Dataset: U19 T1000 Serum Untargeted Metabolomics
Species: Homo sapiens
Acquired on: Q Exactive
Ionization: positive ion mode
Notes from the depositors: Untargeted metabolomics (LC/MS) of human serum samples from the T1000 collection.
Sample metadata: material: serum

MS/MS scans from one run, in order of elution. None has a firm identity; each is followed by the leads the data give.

MsmsSpectrum(spectrumId=1, precursor=113.1076, charge="1+", rtS=190, mz=np.array([58.0656, 62.0243, 68.0499, 69.0451, 69.0703, 70.0655, 71.0294, 71.0689, 72.0811, 72.9375, 79.0545, 80.0346, 85.0762, 86.0602, 90.9478, 96.0809, 100.0245, 113.1076]), abundance=np.array([13, 8, 12, 15, 4, 67, 100, 6, 36, 27, 8, 16, 29, 6, 10, 96, 6, 40]), label=["C3H8N+ loss of C3H5N", "", "C4H6N+ loss of C2H7N", "C3H5N2+ loss of C3H8", "", "C4H8N+ loss of C2H5N", "", "", "C4H10N+ loss of C2H3N", "", "", "", "C4H9N2+ loss of C2H4", "", "", "C6H10N+ loss of NH3", "", "C6H13N2+ (precursor)"])
-> Ion formula C6H13N2+; adduct and structure open.

MsmsSpectrum(spectrumId=2, precursor=370.2804, charge="1+", rtS=191, mz=np.array([50.0491, 53.9299, 54.9592, 59.0496, 61.0878, 71.8829, 83.0070, 85.0748, 102.0470, 103.0726, 103.0755, 104.0791, 117.0913, 161.1175, 235.1051, 261.2665, 306.2576, 359.3793]), abundance=np.array([5, 5, 6, 100, 5, 5, 6, 5, 7, 8, 44, 12, 10, 17, 6, 7, 7, 7]), label=["", "", "", "C3H7O+", "", "", "", "", "", "", "C5H11O2+", "", "C6H13O2+", "C8H17O3+", "", "", "", ""])
-> Ion C17H40NO7+, likely [M+NH4]+ of C17H36O7; structure open. A better scan would help confirm this.
Ranked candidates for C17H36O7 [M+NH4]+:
  CC(O)COC(C)COC(C)COC(C)COC(C)COCCO (in silico) (0.09)
  CC(CO)OCC(C)OCC(C)OCC(C)OCC(C)OCCO (in silico) (0.03)
  none of these (0.88)

MsmsSpectrum(spectrumId=3, precursor=532.3713, charge="1+", rtS=191, mz=np.array([59.0496, 84.8779, 87.0441, 89.0599, 101.0598, 103.0755, 111.1306, 133.0863, 147.1019, 185.8113, 191.1286, 206.9748, 306.2415, 330.3802, 341.7257, 394.3920, 418.8499, 434.0712]), abundance=np.array([48, 5, 14, 100, 8, 29, 5, 61, 25, 5, 6, 5, 6, 6, 5, 5, 7, 7]), label=["C3H7O+", "", "C4H7O2+", "C4H9O2+", "C5H9O2+", "C5H11O2+", "", "C6H13O3+", "C7H15O3+", "", "C9H19O4+", "", "", "", "", "", "", ""])
-> Ion C24H54NO11+, likely [M+NH4]+ of C24H50O11; structure open. Likely class: Organooxygen compounds.
Ranked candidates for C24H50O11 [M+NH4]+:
  COCCOCCOCCOCCOCCOCCOCCOCCOCCOCCOC(C)C (0.17)
  none of these (0.83)

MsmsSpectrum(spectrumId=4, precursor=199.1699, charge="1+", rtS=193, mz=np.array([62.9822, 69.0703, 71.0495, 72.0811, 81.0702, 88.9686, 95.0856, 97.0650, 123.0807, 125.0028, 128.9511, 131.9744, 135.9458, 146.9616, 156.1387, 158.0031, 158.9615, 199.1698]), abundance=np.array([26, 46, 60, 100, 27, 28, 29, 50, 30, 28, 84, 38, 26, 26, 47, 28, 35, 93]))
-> Best ion formula, uncertain: C12H23O2+. Some main peaks are unassigned, so the spectrum may be mixed.

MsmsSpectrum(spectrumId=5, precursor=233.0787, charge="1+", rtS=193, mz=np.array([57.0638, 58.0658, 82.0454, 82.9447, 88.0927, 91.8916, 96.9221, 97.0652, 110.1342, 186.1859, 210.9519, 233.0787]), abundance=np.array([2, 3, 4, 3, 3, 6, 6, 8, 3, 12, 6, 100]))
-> Ion formula C11H14NaO4+; adduct and structure open. A better scan would help confirm this.

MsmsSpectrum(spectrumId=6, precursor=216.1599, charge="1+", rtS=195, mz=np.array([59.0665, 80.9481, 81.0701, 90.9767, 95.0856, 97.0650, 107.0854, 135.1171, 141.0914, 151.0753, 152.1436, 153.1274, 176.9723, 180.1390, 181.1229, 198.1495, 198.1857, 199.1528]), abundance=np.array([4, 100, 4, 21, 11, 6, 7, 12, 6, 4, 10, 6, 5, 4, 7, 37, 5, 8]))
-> Ion formula C11H22NO3+; adduct and structure open. Some main peaks are unassigned, so the spectrum may be mixed.

MsmsSpectrum(spectrumId=7, precursor=239.1179, charge="1+", rtS=195, mz=np.array([58.0656, 84.9599, 89.0598, 118.0652, 123.0806, 135.0446, 137.0603, 146.0605, 147.0681, 157.1389, 160.0757, 181.0494, 198.0917, 211.1233, 216.9509, 224.0951, 234.9610, 239.1181]), abundance=np.array([12, 11, 5, 8, 5, 6, 5, 34, 35, 5, 7, 7, 9, 7, 5, 12, 9, 100]), label=["C3H8N+", "", "", "C8H8N+", "C8H11O+", "", "", "C9H8NO+ loss of C6H7N", "C9H9NO+•", "", "C10H10NO+ loss of C5H5N", "", "C13H12NO+ loss of C2H3N", "C14H15N2+ loss of CO", "", "C14H12N2O+•", "", "C15H15N2O+ (precursor)"])
-> Ion C15H15N2O+, likely [M+H]+ of C15H14N2O; structure open. A better scan would help confirm this.
Ranked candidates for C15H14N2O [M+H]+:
  Semaxanib, Cc1cc(C)c(C=C2C(O)=Nc3ccccc32)[nH]1 (0.11)
  none of these (0.89)

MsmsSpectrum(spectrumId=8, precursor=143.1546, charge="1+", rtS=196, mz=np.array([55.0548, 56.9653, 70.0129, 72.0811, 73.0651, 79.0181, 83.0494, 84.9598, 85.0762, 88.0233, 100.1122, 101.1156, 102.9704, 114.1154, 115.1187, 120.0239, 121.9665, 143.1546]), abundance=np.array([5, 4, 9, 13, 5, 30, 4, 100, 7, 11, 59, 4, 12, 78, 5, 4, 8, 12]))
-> Ion C8H19N2+, likely [M+H]+ of C8H18N2; structure open.

MsmsSpectrum(spectrumId=9, precursor=175.0969, charge="1+", rtS=196, mz=np.array([55.0548, 73.0651, 83.0494, 88.0786, 91.8913, 92.9498, 97.0650, 104.1264, 106.9922, 111.0443, 115.0756, 125.0027, 128.9513, 129.0548, 143.0706, 150.0064, 157.1986, 161.0811]), abundance=np.array([21, 16, 23, 6, 20, 15, 16, 6, 9, 94, 100, 9, 7, 36, 32, 7, 6, 20]), label=["C4H7+", "C4H9O+", "C5H7O+ loss of C3H8O3", "", "", "", "C6H9O+ loss of C2H6O3", "", "", "C6H7O2+ loss of C2H8O2", "C6H11O2+ from *CCCCC(=O)OC", "", "", "C6H9O3+ loss of C2H6O", "C7H11O3+ loss of CH4O", "", "", "C7H13O4+ loss of CH2"])
-> Likely Dimethyl adipate, COC(=O)CCCCC(=O)OC (C8H14O4, [M+H]+). Likely class: Fatty Acyls.
Ranked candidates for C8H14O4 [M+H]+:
  Dimethyl adipate, COC(=O)CCCCC(=O)OC (0.76)
  none of these (0.24)

MsmsSpectrum(spectrumId=10, precursor=620.4220, charge="1+", rtS=196, mz=np.array([59.0497, 59.9637, 87.0442, 89.0598, 103.0755, 133.0861, 147.1021, 153.0954, 164.2099, 177.1123, 184.1917, 193.8901, 224.2646, 279.7561, 303.9956, 432.8430, 492.5983, 500.3271]), abundance=np.array([20, 7, 23, 100, 12, 53, 8, 7, 7, 12, 7, 7, 8, 8, 8, 8, 9, 8]), label=["C3H7O+", "", "C4H7O2+", "C4H9O2+", "C5H11O2+", "C6H13O3+", "C7H15O3+", "", "", "C8H17O4+", "", "", "", "", "", "", "", ""])
-> Ion C28H62NO13+, likely [M+NH4]+ of C28H58O13; structure open.
Ranked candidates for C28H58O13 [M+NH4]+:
  COCCOCCOCCOCCOCCOCCOCCOCCOCCOCCOCCOCCOC(C)C (0.10)
  none of these (0.90)

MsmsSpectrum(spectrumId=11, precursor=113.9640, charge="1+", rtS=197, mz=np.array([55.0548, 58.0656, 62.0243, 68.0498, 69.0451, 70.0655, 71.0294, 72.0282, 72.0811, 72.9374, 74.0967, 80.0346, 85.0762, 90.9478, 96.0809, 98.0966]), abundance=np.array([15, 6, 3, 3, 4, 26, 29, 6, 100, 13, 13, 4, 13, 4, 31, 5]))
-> Formula: undetermined. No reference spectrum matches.

MsmsSpectrum(spectrumId=12, precursor=270.2180, charge="1+", rtS=199, mz=np.array([84.9599, 95.0857, 126.1280, 135.0033, 192.1389, 210.1856, 211.1888, 227.2122, 228.2162]), abundance=np.array([3, 5, 3, 6, 3, 100, 15, 24, 3]), label=["", "C7H11+", "", "", "", "C13H24NO+ loss of CH4N2O", "", "C13H27N2O+ loss of HNCO", ""])
-> Ion C14H28N3O2+, likely [M+H]+ of C14H27N3O2; structure open.

MsmsSpectrum(spectrumId=13, precursor=546.3866, charge="1+", rtS=201, mz=np.array([51.8964, 58.0263, 59.0496, 87.0443, 89.0598, 90.9768, 101.0599, 103.0754, 133.0863, 134.9776, 147.1020, 161.1170, 191.1284, 239.8377, 434.2657, 436.2575, 502.6839]), abundance=np.array([4, 4, 59, 10, 100, 5, 14, 31, 36, 5, 33, 7, 7, 5, 6, 5, 5]), label=["", "", "C3H7O+", "C4H7O2+", "C4H9O2+", "", "C5H9O2+", "C5H11O2+", "C6H13O3+", "", "C7H15O3+", "C8H17O3+", "C9H19O4+", "", "", "", ""])
-> Best ion formula, uncertain: C25H56NO11+.
Ranked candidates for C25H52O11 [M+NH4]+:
  CCCCOCCOCCOCCOCCOCCOCCOCCOCCOCCOCCOC (0.24)
  none of these (0.76)

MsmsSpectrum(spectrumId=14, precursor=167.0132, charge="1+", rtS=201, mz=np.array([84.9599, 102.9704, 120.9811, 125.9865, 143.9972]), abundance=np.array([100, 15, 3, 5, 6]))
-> Likely inorganic or metal-containing ion.

MsmsSpectrum(spectrumId=15, precursor=139.1234, charge="1+", rtS=201, mz=np.array([56.9428, 56.9653, 70.0655, 72.0810, 74.0967, 81.0337, 91.8902, 97.0649, 97.0762, 98.0965, 111.0919, 111.9688, 112.0997, 112.9669, 113.9639, 114.0889, 116.9721, 139.1234]), abundance=np.array([3, 15, 13, 3, 23, 4, 3, 3, 7, 9, 4, 7, 4, 3, 6, 3, 6, 100]), label=["", "", "C4H8N+ loss of C4H7N", "C4H10N+ loss of C4H5N", "C4H12N+ loss of C4H3N", "", "", "", "C5H9N2+ loss of C3H6", "C6H12N+ loss of C2H3N", "C6H11N2+ loss of C2H4", "", "", "", "", "", "", "C8H15N2+ (precursor)"])
-> Best ion formula, uncertain: C8H15N2+. This spectrum alone may not be enough to confirm it.
